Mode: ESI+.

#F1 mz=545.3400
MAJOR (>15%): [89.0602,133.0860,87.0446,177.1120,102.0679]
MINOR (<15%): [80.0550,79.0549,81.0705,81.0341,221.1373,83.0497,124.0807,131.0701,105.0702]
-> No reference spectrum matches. No formula scored well. Low-mass fragments fit 105.0702 C8H9+, 89.0602 C4H9O2+, 87.0446 C4H7O2+, 83.0497 C5H7O+, 81.0705 C6H9+, 81.0341 C5H5O+, 79.0549 C6H7+. Often a marker: 89.0602 (polyethylene glycol unit); isomers are possible. Retention time: 219 s.

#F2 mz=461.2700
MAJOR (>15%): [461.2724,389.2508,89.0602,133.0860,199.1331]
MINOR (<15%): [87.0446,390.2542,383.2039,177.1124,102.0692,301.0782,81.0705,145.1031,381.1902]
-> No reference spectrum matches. No formula scored well. Low-mass fragments fit 89.0602 C4H9O2+, 87.0446 C4H7O2+, 81.0705 C6H9+. Often a marker: 89.0602 (polyethylene glycol unit); isomers are possible. Retention time: 216 s.

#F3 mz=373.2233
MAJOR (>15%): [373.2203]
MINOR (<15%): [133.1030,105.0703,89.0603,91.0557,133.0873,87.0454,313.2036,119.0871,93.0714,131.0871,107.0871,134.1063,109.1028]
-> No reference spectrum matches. No formula scored well. Losses from the precursor: C2H4O2 to 313.2036. Low-mass fragments fit 105.0703 C8H9+, 89.0603 C4H9O2+. Often a marker: 89.0603 (polyethylene glycol unit); isomers are possible. Retention time: 217 s.

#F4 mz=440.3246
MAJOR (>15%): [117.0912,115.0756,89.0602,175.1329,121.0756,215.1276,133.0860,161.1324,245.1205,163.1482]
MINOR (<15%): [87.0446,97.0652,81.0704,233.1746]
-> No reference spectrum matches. No formula scored well. Low-mass fragments fit 163.1482 C12H19+, 161.1324 C12H17+, 121.0756 C7H9N2+, 117.0912 C6H13O2+, 115.0756 C6H11O2+, 97.0652 C6H9O+, 89.0602 C4H9O2+, 87.0446 C4H7O2+, 81.0704 C6H9+. Often a marker: 89.0602 (polyethylene glycol unit); isomers are possible. Retention time: 218 s.

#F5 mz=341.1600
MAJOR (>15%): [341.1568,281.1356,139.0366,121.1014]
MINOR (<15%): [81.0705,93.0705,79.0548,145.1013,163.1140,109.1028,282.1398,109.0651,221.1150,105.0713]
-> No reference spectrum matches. No formula scored well. Low-mass fragments fit 145.1013 C11H13+, 121.1014 C9H13+, 109.0651 C7H9O+, 93.0705 C7H9+, 81.0705 C6H9+, 79.0548 C6H7+. Retention time: 218 s.

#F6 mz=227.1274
MAJOR (>15%): [107.0859,227.1252,149.0961,121.1014,93.0703,167.1065]
MINOR (<15%): [79.0549,105.0703,108.0892,85.0290,131.0856,81.0705,150.0996,122.1048]
-> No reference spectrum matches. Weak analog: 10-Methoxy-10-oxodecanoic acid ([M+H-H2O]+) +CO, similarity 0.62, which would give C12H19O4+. Formula candidates: C12H19O4+ (score 0.74, explains 88%). Top candidate: [M+H]+ of C12H18O4. Assuming C12H19O4+: main product ions: 167.1065 C10H15O2+, 149.0961 C10H13O+, 131.0856 C10H11+, 121.1014 C9H13+, 107.0859 C8H11+, 105.0703 C8H9+, 93.0703 C7H9+, 85.0290 C4H5O2+, 81.0705 C6H9+, 79.0549 C6H7+. Losses from the precursor: C2H4O2 to 167.1065. Retention time: 217 s.

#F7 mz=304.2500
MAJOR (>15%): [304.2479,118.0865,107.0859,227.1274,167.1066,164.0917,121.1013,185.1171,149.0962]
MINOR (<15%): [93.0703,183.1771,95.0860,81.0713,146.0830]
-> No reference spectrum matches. No formula scored well. Low-mass fragments fit 118.0865 C5H12NO2+, 95.0860 C7H11+, 93.0703 C7H9+. Retention time: 219 s.

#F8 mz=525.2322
MAJOR (>15%): [525.2292 [C24H38NaO11+ precursor],465.2094 [C22H34NaO9+ (loss of C2H4O2)],405.1882 [C20H30NaO7+],89.0602 [C4H9O2+],269.1204,133.0860,345.1670 [C18H26NaO5+],466.2128,87.0446 [C4H7O2+],406.1913,187.1481 [C14H19+],361.1986 [C19H30NaO5+],177.1122]
MINOR (<15%): [145.1011 [C11H13+]]
-> Tentative composition C24H38NaO11+. Confidence 0.63. Retention time: 217 s.

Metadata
Species: Homo sapiens
Mass spectrometer: Q Exactive
Preparation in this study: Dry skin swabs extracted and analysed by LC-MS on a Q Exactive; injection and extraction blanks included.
Sample: clinical group: pre rupture; time: 4 days since placement; material: skin swab, left hip (dry swab)
Title: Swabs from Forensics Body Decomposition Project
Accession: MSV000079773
